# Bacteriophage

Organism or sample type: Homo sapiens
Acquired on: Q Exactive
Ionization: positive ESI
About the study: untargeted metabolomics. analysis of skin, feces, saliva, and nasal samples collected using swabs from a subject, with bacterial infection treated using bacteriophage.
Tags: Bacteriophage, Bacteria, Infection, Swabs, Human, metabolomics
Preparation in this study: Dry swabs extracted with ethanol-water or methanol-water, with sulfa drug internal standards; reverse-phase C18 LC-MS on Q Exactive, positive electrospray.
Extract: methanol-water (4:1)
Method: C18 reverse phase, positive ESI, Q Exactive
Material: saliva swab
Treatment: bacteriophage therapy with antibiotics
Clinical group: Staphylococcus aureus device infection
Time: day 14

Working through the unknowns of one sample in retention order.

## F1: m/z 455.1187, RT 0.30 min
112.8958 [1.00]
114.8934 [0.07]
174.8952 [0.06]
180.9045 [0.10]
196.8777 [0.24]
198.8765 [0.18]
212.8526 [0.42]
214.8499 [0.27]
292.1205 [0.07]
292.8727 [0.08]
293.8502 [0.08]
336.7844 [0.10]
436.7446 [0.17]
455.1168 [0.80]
Best ion formula, uncertain: C17H28KN4O4S2+. Another ion of the same compound would help confirm this. Some main peaks are unassigned, so the spectrum may be mixed.

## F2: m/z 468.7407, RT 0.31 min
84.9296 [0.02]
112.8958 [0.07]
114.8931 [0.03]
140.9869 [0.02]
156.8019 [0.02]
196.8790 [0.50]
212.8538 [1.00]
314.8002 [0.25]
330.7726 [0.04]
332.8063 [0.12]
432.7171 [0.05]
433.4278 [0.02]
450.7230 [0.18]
Reads as inorganic or metal-containing ion. Confidence 0.80.

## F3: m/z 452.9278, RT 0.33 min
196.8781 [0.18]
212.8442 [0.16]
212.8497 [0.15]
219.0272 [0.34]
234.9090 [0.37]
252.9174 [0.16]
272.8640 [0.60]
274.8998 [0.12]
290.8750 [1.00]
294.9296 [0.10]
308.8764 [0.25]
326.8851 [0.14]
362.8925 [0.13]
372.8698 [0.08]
Reads as inorganic or metal-containing ion. Confidence 0.80.

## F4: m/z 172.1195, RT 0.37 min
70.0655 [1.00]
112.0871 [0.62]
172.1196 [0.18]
Ion C6H14N5O+, likely [M+H]+ of C6H13N5O; structure open. Confidence 0.87.
Fragment ions: 70.0655 = C4H8N+; 112.0871 = C5H10N3+ (CH4N2O lost); 172.1196 = precursor

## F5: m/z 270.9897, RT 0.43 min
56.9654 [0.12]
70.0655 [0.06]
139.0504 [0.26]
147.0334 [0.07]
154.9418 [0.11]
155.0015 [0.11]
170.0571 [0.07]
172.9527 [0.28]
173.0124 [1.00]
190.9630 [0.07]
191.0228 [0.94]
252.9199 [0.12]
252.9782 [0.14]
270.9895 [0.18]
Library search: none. Formula: undetermined. Mass differences fit H2O to 252.9782, HPO3 to 191.0228, H3PO4 to 173.0124. Low-mass fragments fit 70.0655 C4H8N+.

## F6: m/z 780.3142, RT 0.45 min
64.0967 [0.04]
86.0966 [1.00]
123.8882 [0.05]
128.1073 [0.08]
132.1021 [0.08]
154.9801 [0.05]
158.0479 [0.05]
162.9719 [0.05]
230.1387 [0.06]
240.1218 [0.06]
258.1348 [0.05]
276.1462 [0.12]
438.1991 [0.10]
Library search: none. Formula: undetermined. Low-mass fragments fit 132.1021 C6H14NO2+, 128.1073 C7H14NO+, 86.0966 C5H12N+.

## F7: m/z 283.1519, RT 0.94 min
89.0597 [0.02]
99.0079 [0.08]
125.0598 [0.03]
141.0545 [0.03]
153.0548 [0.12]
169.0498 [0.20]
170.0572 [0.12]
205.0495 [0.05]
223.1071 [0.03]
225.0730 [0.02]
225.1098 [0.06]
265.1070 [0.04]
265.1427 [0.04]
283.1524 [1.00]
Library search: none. Formula: undetermined. Low-mass fragments fit 141.0545 C7H9O3+, 89.0597 C4H9O2+.

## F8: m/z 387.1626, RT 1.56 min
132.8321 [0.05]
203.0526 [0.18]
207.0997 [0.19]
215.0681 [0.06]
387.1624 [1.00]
Best ion formula, uncertain: C16H28NaO9+. Confidence 0.88.
Fragment ions: 203.0526 = C6H12NaO6+; 207.0997 = C10H16NaO3+; 387.1624 = precursor

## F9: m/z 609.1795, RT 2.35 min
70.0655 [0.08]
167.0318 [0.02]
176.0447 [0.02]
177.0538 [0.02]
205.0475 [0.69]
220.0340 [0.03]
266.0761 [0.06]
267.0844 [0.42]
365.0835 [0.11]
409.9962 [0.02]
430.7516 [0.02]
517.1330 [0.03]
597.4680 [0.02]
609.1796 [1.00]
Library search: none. Ranked ion formulas (unconfirmed): C31H28F3N4O4S+ 0.14. Low-mass fragments fit 70.0655 C4H8N+.

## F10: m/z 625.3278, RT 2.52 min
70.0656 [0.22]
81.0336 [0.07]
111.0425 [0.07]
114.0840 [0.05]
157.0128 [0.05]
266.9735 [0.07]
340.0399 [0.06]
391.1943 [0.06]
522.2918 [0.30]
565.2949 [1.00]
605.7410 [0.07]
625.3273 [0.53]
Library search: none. Formula: undetermined. Low-mass fragments fit 81.0336 C5H5O+, 70.0656 C4H8N+.

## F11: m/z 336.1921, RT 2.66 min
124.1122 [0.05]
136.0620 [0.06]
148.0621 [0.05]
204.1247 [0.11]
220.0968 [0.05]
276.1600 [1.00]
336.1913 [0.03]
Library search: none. Ranked ion formulas (unconfirmed): C17H26N3O4+ 0.68. The first would be C17H25N3O4 as [M+H]+. If C17H26N3O4+: peaks explained: 276.1600 C16H22NO3+, 220.0968 C12H14NO3+, 124.1122 C8H14N+.

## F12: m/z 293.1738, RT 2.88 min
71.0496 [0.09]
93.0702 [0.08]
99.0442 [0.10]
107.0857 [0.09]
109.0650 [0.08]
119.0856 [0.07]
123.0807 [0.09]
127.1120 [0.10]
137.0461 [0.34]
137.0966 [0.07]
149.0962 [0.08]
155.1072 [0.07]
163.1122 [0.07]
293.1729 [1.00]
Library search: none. Formula: undetermined. Low-mass fragments fit 163.1122 C11H15O+, 155.1072 C9H15O2+, 149.0962 C10H13O+, 137.0966 C9H13O+, 137.0461 C5H5N4O+, 127.1120 C8H15O+, 123.0807 C8H11O+, 119.0856 C9H11+, 109.0650 C7H9O+, 107.0857 C8H11+, 99.0442 C5H7O2+, 93.0702 C7H9+, 71.0496 C4H7O+.

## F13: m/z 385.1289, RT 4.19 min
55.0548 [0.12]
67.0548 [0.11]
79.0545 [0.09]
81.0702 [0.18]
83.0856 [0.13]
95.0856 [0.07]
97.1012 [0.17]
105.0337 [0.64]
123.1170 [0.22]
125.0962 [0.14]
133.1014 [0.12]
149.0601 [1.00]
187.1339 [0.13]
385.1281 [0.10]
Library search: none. Ranked ion formulas (unconfirmed): C21H21O7+ 0.87. The first would be C21H20O7 as [M+H]+. If C21H21O7+: assigned ions: 149.0601 C9H9O2+, 133.1014 C10H13+, 125.0962 C8H13O+, 123.1170 C9H15+, 105.0337 C7H5O+, 97.1012 C7H13+, 95.0856 C7H11+, 83.0856 C6H11+, 81.0702 C6H9+, 79.0545 C6H7+, 67.0548 C5H7+, 55.0548 C4H7+.

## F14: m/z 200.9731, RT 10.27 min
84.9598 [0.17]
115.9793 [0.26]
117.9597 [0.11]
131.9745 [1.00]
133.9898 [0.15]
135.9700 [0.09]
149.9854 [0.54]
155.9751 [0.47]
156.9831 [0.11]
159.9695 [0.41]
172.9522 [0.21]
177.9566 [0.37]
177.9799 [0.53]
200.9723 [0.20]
Reads as inorganic or metal-containing ion. Confidence 0.80.
